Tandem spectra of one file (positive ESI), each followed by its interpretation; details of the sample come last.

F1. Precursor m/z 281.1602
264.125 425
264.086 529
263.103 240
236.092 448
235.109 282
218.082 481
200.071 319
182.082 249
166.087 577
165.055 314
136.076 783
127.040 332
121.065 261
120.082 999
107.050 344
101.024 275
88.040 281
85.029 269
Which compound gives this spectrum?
Low-mass fragments fit 136.076 C8H10NO+, 120.082 C8H10N+, 88.040 C3H6NO2+. Often a marker: 136.076 (tyrosine immonium), 120.082 (phenylalanine immonium); isomers are possible. RT 341 s.

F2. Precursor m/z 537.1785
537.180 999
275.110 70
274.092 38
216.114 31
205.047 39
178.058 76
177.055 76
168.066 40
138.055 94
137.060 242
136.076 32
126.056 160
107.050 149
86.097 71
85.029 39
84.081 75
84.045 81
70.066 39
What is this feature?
Low-mass fragments fit 168.066 C8H10NO3+, 138.055 C7H8NO2+, 136.076 C8H10NO+, 126.056 C6H8NO2+, 107.050 C7H7O+, 86.097 C5H12N+, 85.029 C4H5O2+, 84.081 C5H10N+, 84.045 C4H6NO+, 70.066 C4H8N+. Often a marker: 86.097 (leucine or isoleucine immonium), 84.081 (lysine or pipecolate immonium), 84.045 (glutamate or glutamine fragment); isomers are possible. RT 341 s.

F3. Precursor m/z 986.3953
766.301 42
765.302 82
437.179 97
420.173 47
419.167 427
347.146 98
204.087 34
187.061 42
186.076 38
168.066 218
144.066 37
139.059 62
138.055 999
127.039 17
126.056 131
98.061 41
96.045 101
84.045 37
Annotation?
Low-mass fragments fit 168.066 C8H10NO3+, 138.055 C7H8NO2+, 126.056 C6H8NO2+, 96.045 C5H6NO+. RT 341 s.

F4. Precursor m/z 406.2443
284.160 53
227.086 125
213.124 54
191.143 105 C13H19O+
138.063 132
137.060 999 C8H9O2+
133.101 49 C10H13+
128.071 117
127.039 116 C6H7O3+
121.102 58 C9H13+
109.028 52 C6H5O2+
107.050 230 C7H7O+
97.029 109 C5H5O2+
87.045 49 C4H7O2+
86.097 251
85.029 126 C4H5O2+
84.082 105
70.066 294
Which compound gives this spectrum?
Ion formula probably C19H36NO8+. (p = 0.69). RT 341 s.

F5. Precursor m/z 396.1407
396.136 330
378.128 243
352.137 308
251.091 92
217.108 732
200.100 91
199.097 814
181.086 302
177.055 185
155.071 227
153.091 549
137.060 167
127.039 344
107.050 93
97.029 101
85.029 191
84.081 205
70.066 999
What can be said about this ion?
Ranked ion formulas (unconfirmed): C17H22N3O8+ (score 0.68, explains 68%). If right, neutral C17H21N3O8, [M+H]+. Assuming C17H22N3O8+: peaks explained: 217.108 C10H17O5+, 199.097 C10H15O4+, 181.086 C10H13O3+, 177.055 C10H9O3+, 155.071 C8H11O3+, 153.091 C9H13O2+, 137.060 C8H9O2+, 127.039 C6H7O3+, 107.050 C7H7O+, 97.029 C5H5O2+, 85.029 C4H5O2+, 84.081 C5H10N+, 70.066 C4H8N+. RT 342 s.

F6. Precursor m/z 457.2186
439.208 341
422.200 211
421.198 702
374.179 256
373.177 859 C20H25N2O5+ (loss of CH8O4)
295.166 138 C15H23N2O4+
245.114 637 C10H17N2O5+
230.138 127
164.107 423 C10H14NO+
154.087 229 C8H12NO2+
136.076 304 C8H10NO+
107.050 135 C7H7O+
86.097 920 C5H12N+
85.029 244 C4H5O2+
84.081 345 C5H10N+
81.034 318 C5H5O+
72.081 281 C4H10N+
70.066 999 C4H8N+
What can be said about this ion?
C21H33N2O9+; most likely C21H32N2O9 as [M+H]+. No structure assigned. (p = 0.89). RT 342 s.

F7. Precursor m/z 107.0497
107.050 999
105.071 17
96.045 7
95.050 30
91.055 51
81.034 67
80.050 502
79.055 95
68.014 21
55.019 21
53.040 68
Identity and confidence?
Composition C7H7O+; not identified further. RT 342 s.

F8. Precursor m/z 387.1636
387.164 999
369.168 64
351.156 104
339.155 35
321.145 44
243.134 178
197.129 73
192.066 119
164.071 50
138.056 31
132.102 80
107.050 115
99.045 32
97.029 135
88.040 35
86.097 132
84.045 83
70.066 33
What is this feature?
Low-mass fragments fit 138.056 C7H8NO2+, 132.102 C6H14NO2+, 107.050 C7H7O+, 99.045 C5H7O2+, 97.029 C5H5O2+, 88.040 C3H6NO2+, 86.097 C5H12N+, 84.045 C4H6NO+, 70.066 C4H8N+. Often a marker: 86.097 (leucine or isoleucine immonium), 84.045 (glutamate or glutamine fragment), 70.066 (proline immonium); isomers are possible. RT 343 s.

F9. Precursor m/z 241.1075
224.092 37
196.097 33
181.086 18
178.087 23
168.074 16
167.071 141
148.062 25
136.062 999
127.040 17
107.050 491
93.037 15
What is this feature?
Composition C12H17O5+; not identified further. A better scan would help confirm this. Much of the strong signal is not assigned to this ion. RT 343 s.

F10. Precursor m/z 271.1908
271.191 184 precursor
255.102 324
235.169 155
235.133 124
183.012 160
169.050 153
161.060 218
137.096 212 C9H13O+
127.112 144 C8H15O+
125.060 130 C7H9O2+
109.102 220 C8H13+
107.050 999 C7H7O+
104.071 219
99.081 128 C6H11O+
97.066 195 C6H9O+
86.061 123
81.071 225 C6H9+
71.050 144 C4H7O+
Annotation?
C15H27O4+; most likely C15H26O4 as [M+H]+. No structure assigned. (p = 0.85). RT 343 s.

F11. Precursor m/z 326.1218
326.122 807 precursor
251.001 98
246.168 20
183.066 25
174.993 187
166.087 35
165.079 38
149.116 51
148.112 33
127.040 104 C6H7O3+
116.995 48
114.056 20
98.985 999
98.061 28
85.029 46 C4H5O2+
81.034 19
70.066 49 C4H8N+
69.034 20
What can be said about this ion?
Ion formula probably C13H21NNaO7+. Another ion of the same compound would help confirm this. (p = 0.87). RT 344 s.

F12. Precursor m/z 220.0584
220.062 308 precursor
205.159 122
203.084 198
202.085 176
202.050 109
192.066 111 C10H10NO3+ (loss of CO)
180.066 999
175.075 191
174.092 103
161.060 155 C10H9O2+ (loss of CHNO2)
152.071 933
134.060 350 C8H8NO+ (loss of C3H2O3)
133.065 129 C9H9O+ (loss of C2HNO3)
131.049 107 C9H7O+ (loss of C2H3NO3)
108.045 821 C6H6NO+
107.050 194 C7H7O+
106.066 134 C7H8N+
81.034 133 C5H5O+
Identity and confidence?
C11H10NO4+; most likely C11H9NO4 as [M+H]+. No structure assigned. (p = 0.72). RT 344 s.

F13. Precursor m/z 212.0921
212.093 999 precursor
195.099 265
194.082 629 C10H12NO3+ (loss of H2O)
177.090 277
167.071 259 C9H11O3+ (loss of CH3NO)
166.087 827 C9H12NO2+ (loss of CH2O2)
149.097 591
148.076 273 C9H10NO+ (loss of CH2O2 + H2O)
138.092 568 C8H12NO+ (loss of C2H2O3)
125.060 351 C7H9O2+ (loss of C3H5NO2)
123.045 456 C7H7O2+ (loss of C3H7NO2)
121.102 253 C9H13+ (loss of CHNO4)
120.081 788 C8H10N+ (loss of C2H4O4)
107.050 286 C7H7O+
98.061 441 C5H8NO+
81.034 256 C5H5O+
79.055 257 C6H7+
70.066 727 C4H8N+
What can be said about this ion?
C10H14NO4+; most likely C10H13NO4 as [M+H]+. No structure assigned. (p = 0.84). RT 344 s.

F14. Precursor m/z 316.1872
316.188 348 precursor
229.155 256 C11H21N2O3+ (loss of C3H5NO2)
188.129 213 C9H18NO3+
185.093 217 C8H13N2O3+
170.118 91 C9H16NO2+
157.098 262 C7H13N2O2+
154.087 205 C8H12NO2+
152.107 56 C9H14NO+
130.050 46 C5H8NO3+
116.071 60 C5H10NO2+
109.102 159 C8H13+
97.066 41 C6H9O+
86.097 75 C5H12N+
84.045 132 C4H6NO+
71.069 46
70.066 999 C4H8N+
69.071 53 C5H9+
60.045 101 C2H6NO+
Identity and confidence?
[M+H]+ of C14H25N3O5; a weak lead is Ser-Pro-Ile, CCC(C)C(NC(=O)C1CCCN1C(=O)C(N)CO)C(=O)O or something close to it. (p = 0.50). RT 345 s.

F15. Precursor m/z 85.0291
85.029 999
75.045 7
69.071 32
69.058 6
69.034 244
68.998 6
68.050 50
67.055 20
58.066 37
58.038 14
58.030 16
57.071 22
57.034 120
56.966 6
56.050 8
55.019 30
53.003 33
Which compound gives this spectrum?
Ion formula probably C4H5O2+. RT 345 s.

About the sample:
Organism or sample type: Cyrtopodium glutiniferum
MS platform: Q Exactive Plus
Preparation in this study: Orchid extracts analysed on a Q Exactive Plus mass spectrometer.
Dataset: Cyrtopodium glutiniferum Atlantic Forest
